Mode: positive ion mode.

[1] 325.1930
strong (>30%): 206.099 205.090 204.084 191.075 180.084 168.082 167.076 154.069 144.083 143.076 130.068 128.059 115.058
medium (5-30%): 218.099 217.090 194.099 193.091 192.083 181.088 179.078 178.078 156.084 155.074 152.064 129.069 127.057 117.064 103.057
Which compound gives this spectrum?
Ion formula C20H25N2O2+; adduct and structure open. Much of the strong signal is not assigned to this ion.

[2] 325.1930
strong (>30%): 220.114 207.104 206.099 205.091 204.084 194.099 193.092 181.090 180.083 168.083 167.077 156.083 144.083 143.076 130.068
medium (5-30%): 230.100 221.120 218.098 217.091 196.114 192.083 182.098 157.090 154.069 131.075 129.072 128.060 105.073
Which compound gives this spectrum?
Ion formula C20H25N2O2+; adduct and structure open. Much of the strong signal is not assigned to this ion.

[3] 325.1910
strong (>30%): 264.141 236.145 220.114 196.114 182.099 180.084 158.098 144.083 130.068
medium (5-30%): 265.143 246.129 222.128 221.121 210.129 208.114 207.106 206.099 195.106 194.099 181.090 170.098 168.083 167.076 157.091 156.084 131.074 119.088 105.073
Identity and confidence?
Ion formula C20H25N2O2+; adduct and structure open. Much of the strong signal is not assigned to this ion.

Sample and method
Preparation in this study: Each alkaloid diluted to 1 mg/mL in methanol; Agilent 1260 HPLC with 6530 ESI-Q-TOF, positive mode, Sunfire C18 column, water/methanol formic acid gradient 30 min, MS/MS at 30, 50, 70 eV.
Extract: methanol
Method: Agilent 6530 ESI-Q-TOF positive mode, C18, MS/MS 30/50/70 eV
Run type: standard
Material: standard: Akagerine
Data set: MetaboLights MTBLS142 - GNPS Collected tandem mass spectrometry data on monoterpene indole alkaloids from natural product chemistry research
MassIVE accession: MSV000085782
